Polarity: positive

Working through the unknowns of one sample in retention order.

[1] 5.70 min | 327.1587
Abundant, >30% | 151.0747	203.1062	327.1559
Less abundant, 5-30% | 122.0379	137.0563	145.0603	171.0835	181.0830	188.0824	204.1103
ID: Unknown.

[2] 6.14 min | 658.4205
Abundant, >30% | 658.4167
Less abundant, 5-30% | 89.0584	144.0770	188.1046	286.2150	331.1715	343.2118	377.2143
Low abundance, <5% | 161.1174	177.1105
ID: By mass alone: 161.1174 C8H17O3+, 144.0770 C5H10N3O2+.

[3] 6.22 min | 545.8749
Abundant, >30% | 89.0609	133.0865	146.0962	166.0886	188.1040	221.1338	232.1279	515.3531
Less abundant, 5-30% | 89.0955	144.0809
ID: By mass alone: 146.0962 C10H12N+, 144.0809 C10H10N+, 133.0865 C6H13O3+.

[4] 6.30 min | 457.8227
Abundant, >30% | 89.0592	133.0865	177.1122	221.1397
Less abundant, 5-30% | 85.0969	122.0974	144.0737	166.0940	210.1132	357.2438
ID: By mass alone: 133.0865 C6H13O3+, 89.0592 C4H9O2+.

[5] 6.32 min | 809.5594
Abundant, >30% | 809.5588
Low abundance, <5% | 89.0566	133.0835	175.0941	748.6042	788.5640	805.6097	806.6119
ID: Best ion formula, uncertain: C40H82NaO14+. Another ion of the same compound would help confirm this.

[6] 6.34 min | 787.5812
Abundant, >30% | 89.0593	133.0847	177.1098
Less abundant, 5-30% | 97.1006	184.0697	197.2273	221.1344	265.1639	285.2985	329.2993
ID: Best ion formula, uncertain: C40H83O14+. A better scan would help confirm this.

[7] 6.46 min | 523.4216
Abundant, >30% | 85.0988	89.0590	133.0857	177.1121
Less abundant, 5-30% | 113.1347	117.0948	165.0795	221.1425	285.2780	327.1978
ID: Best ion formula, uncertain: C28H59O8+. Another ion of the same compound would help confirm this. (p = 0.64)

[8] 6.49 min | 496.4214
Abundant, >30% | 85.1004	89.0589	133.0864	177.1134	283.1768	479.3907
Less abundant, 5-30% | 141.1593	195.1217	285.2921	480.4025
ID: Assigned ions: 195.1217 C8H19O5+, 85.1004 C6H13+. C26H58NO7+; most likely C26H54O7 as [M+NH4]+. No structure assigned.
